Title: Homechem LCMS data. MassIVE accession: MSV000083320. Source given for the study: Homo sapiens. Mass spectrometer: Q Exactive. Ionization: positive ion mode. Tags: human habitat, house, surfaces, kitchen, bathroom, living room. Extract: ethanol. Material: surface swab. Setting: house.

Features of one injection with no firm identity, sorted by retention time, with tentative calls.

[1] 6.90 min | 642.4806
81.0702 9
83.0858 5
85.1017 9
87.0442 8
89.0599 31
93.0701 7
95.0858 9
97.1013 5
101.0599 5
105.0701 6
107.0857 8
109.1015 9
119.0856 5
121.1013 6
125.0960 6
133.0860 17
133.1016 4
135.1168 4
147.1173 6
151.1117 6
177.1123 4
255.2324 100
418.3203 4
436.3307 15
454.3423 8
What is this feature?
Tentatively CCCCCCCCCCCCCC(=O)OCCOCCOCCOCCOCCOCCOCCOCCOCCO or a related isomer (C32H64O11, [M+NH4]+).
Fragment ions: 255.2324: C16H31O2+; 177.1123: C8H17O4+; 151.1117: C10H15O+; 147.1173: C11H15+; 135.1168: C10H15+; 133.1016: C10H13+; 133.0860: C6H13O3+; 125.0960: C8H13O+; 121.1013: C9H13+; 119.0856: C9H11+; 109.1015: C8H13+; 107.0857: C8H11+; 105.0701: C8H9+; 101.0599: C5H9O2+; 97.1013: C7H13+; 95.0858: C7H11+; 93.0701: C7H9+; 89.0599: C4H9O2+; 87.0442: C4H7O2+; 85.1017: C6H13+; 83.0858: C6H11+; 81.0702: C6H9+
Chance of each structure for C32H64O11 [M+NH4]+: CCCCCCCCCCCCCC(=O)OCCOCCOCCOCCOCCOCCOCCOCCOCCO (55%); something else (45%)

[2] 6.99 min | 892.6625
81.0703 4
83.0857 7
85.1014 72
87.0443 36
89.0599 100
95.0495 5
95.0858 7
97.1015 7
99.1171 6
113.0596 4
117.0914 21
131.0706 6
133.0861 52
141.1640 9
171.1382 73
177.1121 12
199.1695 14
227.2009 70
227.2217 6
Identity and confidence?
Tentatively CCCCCCCCCCCCCCOCCOCCOCCOCCOCCOCCOCCOCCOCCOCCOCCOCCOCCOCCOCCO or a related isomer (C44H90O16, [M+NH4]+). A better scan would help confirm this.
Fragment ions: 227.2009: C14H27O2+; 199.1695: C12H23O2+; 177.1121: C8H17O4+; 171.1382: C10H19O2+; 141.1640: C10H21+; 133.0861: C6H13O3+; 131.0706: C6H11O3+; 117.0914: C6H13O2+; 113.0596: C6H9O2+; 99.1171: C7H15+; 97.1015: C7H13+; 95.0858: C7H11+; 95.0495: C6H7O+; 89.0599: C4H9O2+; 87.0443: C4H7O2+; 85.1014: C6H13+; 83.0857: C6H11+; 81.0703: C6H9+
Chance of each structure for C44H90O16 [M+NH4]+: CCCCCCCCCCCCCCOCCOCCOCCOCCOCCOCCOCCOCCOCCOCCOCCOCCOCCOCCOCCO (26%); something else (74%)

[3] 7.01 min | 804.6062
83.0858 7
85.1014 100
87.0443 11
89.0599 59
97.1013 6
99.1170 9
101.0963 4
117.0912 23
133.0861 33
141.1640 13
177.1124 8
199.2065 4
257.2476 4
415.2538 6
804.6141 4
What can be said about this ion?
Ion C40H86NO14+, likely [M+NH4]+ of C40H82O14; structure open.
Fragment ions: 804.6141: C40H86NO14+ (precursor); 415.2538: C18H39O10+; 257.2476: C16H33O2+; 199.2065: C13H27O+; 177.1124: C8H17O4+; 141.1640: C10H21+; 133.0861: C6H13O3+; 117.0912: C6H13O2+; 101.0963: C6H13O+; 99.1170: C7H15+; 97.1013: C7H13+; 89.0599: C4H9O2+; 87.0443: C4H7O2+; 85.1014: C6H13+; 83.0858: C6H11+
Chance of each structure for C40H82O14 [M+NH4]+: CCCCCCCCCCCCCCOCCOCCOCCOCCOCCOCCOCCOCCOCCOCCOCCOCCOCCO (49%); something else (51%)

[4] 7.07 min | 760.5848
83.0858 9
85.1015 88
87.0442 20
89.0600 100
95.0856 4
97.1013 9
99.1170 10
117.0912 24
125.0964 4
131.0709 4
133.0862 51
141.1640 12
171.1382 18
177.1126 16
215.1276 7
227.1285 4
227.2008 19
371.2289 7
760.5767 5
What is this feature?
Best ion formula, uncertain: C42H83NO8P+. A better scan would help confirm this.
Fragment ions: 227.2008: C14H27O2+; 227.1285: C12H19O4+; 215.1276: C11H19O4+; 171.1382: C10H19O2+; 141.1640: C10H21+; 131.0709: C6H11O3+; 125.0964: C8H13O+; 117.0912: C6H13O2+; 99.1170: C7H15+; 97.1013: C7H13+; 95.0856: C7H11+; 87.0442: C4H7O2+; 85.1015: C6H13+; 83.0858: C6H11+
Chance of each structure for C42H79O8P [M+NH4]+: CCCCCCCCC=CCCCCCCCC(=O)OCC(COP(=O)(O)OCCC)OC(=O)CCCCCCCC=CCCCCCCCC (8%); CCCCCCCCCC=CCCCCCCCC(=O)OCC(COP(=O)(O)OC)OC(=O)CCCCCCCC=CCCCCCCCCC (5%); something else (87%)

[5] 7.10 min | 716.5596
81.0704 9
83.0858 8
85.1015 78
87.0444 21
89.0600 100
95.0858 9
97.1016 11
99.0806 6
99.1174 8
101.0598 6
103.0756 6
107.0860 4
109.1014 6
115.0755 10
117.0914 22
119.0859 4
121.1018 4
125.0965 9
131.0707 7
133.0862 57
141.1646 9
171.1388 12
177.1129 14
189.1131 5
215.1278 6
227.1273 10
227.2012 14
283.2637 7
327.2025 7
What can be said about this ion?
By mass alone: 171.1388 C10H19O2+, 133.0862 C6H13O3+, 131.0707 C6H11O3+, 125.0965 C8H13O+, 117.0914 C6H13O2+, 115.0755 C6H11O2+, 109.1014 C8H13+, 103.0756 C5H11O2+, 101.0598 C5H9O2+, 99.1174 C7H15+, 99.0806 C6H11O+, 97.1016 C7H13+, 95.0858 C7H11+, 89.0600 C4H9O2+, 87.0444 C4H7O2+, 85.1015 C6H13+, 83.0858 C6H11+, 81.0704 C6H9+. Commonly read as 133.0862 (polyethylene glycol unit), 89.0600 (polyethylene glycol unit), though other structures fit. No confident formula. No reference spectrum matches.

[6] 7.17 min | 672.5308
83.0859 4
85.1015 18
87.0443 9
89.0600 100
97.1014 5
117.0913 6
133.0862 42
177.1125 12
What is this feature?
By mass alone: 133.0862 C6H13O3+, 117.0913 C6H13O2+, 97.1014 C7H13+, 89.0600 C4H9O2+, 87.0443 C4H7O2+, 85.1015 C6H13+. Commonly read as 133.0862 (polyethylene glycol unit), 89.0600 (polyethylene glycol unit), though other structures fit. No confident formula. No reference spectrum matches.

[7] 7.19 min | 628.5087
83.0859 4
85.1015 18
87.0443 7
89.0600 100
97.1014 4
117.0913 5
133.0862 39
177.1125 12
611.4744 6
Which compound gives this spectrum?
By mass alone: 133.0862 C6H13O3+, 117.0913 C6H13O2+, 89.0600 C4H9O2+, 87.0443 C4H7O2+, 85.1015 C6H13+. Commonly read as 133.0862 (polyethylene glycol unit), 89.0600 (polyethylene glycol unit), though other structures fit. No confident formula. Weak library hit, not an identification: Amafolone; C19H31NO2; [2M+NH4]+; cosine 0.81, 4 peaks.

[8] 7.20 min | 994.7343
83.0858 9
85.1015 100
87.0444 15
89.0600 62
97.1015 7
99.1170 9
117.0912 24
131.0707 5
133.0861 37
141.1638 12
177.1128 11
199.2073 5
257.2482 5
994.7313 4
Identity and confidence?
By mass alone: 141.1638 C10H21+, 133.0861 C6H13O3+, 117.0912 C6H13O2+, 99.1170 C7H15+, 97.1015 C7H13+, 89.0600 C4H9O2+, 87.0444 C4H7O2+, 85.1015 C6H13+, 83.0858 C6H11+. Commonly read as 133.0861 (polyethylene glycol unit), 89.0600 (polyethylene glycol unit), though other structures fit. No confident formula. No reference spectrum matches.

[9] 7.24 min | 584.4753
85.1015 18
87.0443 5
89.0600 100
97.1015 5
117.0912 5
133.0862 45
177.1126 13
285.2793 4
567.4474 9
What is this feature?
Tentatively CCCCCCCCCCCCCCOCCOCCOCCOCCOCCOCCOCCOCCO or a related isomer (C30H62O9, [M+NH4]+). Class: Organooxygen compounds.
Fragment ions: 567.4474: C30H63O9+; 285.2793: C18H37O2+; 177.1126: C8H17O4+; 133.0862: C6H13O3+; 117.0912: C6H13O2+; 97.1015: C7H13+; 89.0600: C4H9O2+; 87.0443: C4H7O2+; 85.1015: C6H13+
Chance of each structure for C30H62O9 [M+NH4]+: CCCCCCCCCCCCCCOCCOCCOCCOCCOCCOCCOCCOCCO (65%); something else (35%)

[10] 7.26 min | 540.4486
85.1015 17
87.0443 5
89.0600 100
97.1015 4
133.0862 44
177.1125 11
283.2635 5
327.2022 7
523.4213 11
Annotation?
Tentatively CCCCCCCCCCCCCCOCCOCCOCCOCCOCCOCCOCCO or a related isomer (C28H58O8, [M+NH4]+). Class: Organooxygen compounds.
Fragment ions: 523.4213: C28H59O8+; 327.2022: C14H31O8+; 283.2635: C18H35O2+; 97.1015: C7H13+; 87.0443: C4H7O2+; 85.1015: C6H13+
Chance of each structure for C28H58O8 [M+NH4]+: CCCCCCCCCCCCCCOCCOCCOCCOCCOCCOCCOCCO (52%); something else (48%)

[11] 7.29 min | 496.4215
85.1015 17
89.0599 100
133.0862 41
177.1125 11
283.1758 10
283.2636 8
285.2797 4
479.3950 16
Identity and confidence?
Tentatively 3,6,9,12,15,18-Hexaoxadotriacontan-1-ol, CCCCCCCCCCCCCCOCCOCCOCCOCCOCCOCCO or a related isomer (C26H54O7, [M+NH4]+). Class: Organooxygen compounds.
Fragment ions: 479.3950: C26H55O7+; 283.1758: C12H27O7+; 85.1015: C6H13+
Chance of each structure for C26H54O7 [M+NH4]+: 3,6,9,12,15,18-Hexaoxadotriacontan-1-ol, CCCCCCCCCCCCCCOCCOCCOCCOCCOCCOCCO (59%); something else (41%)

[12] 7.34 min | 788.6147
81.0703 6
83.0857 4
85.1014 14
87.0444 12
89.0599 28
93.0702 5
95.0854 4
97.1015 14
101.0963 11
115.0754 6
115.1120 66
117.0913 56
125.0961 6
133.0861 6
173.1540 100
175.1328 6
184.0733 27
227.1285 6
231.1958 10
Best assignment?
By mass alone: 173.1540 C10H21O2+, 133.0861 C6H13O3+, 125.0961 C8H13O+, 117.0913 C6H13O2+, 115.1120 C7H15O+, 115.0754 C6H11O2+, 101.0963 C6H13O+, 97.1015 C7H13+, 89.0599 C4H9O2+, 87.0444 C4H7O2+, 85.1014 C6H13+, 81.0703 C6H9+. Commonly read as 89.0599 (polyethylene glycol unit), though other structures fit. No confident formula. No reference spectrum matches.

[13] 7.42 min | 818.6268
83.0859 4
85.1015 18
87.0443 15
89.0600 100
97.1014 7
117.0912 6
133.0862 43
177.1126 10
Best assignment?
By mass alone: 133.0862 C6H13O3+, 117.0912 C6H13O2+, 97.1014 C7H13+, 89.0600 C4H9O2+, 87.0443 C4H7O2+, 85.1015 C6H13+. Commonly read as 133.0862 (polyethylene glycol unit), 89.0600 (polyethylene glycol unit), though other structures fit. No confident formula. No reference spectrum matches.

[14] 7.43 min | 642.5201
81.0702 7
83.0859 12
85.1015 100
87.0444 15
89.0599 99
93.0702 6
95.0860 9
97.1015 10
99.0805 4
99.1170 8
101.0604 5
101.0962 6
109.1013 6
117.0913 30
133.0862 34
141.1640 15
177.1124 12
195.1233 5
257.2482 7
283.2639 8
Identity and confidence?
By mass alone: 141.1640 C10H21+, 133.0862 C6H13O3+, 117.0913 C6H13O2+, 109.1013 C8H13+, 101.0962 C6H13O+, 99.1170 C7H15+, 97.1015 C7H13+, 95.0860 C7H11+, 93.0702 C7H9+, 89.0599 C4H9O2+, 87.0444 C4H7O2+, 85.1015 C6H13+, 83.0859 C6H11+, 81.0702 C6H9+. Commonly read as 133.0862 (polyethylene glycol unit), 89.0599 (polyethylene glycol unit), though other structures fit. No confident formula. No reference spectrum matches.

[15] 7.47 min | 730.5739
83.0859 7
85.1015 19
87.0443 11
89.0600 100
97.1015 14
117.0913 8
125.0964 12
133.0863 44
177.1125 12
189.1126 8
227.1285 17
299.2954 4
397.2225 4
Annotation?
By mass alone: 133.0863 C6H13O3+, 125.0964 C8H13O+, 117.0913 C6H13O2+, 97.1015 C7H13+, 89.0600 C4H9O2+, 87.0443 C4H7O2+, 85.1015 C6H13+, 83.0859 C6H11+. Commonly read as 133.0863 (polyethylene glycol unit), 89.0600 (polyethylene glycol unit), though other structures fit. No confident formula. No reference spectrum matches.
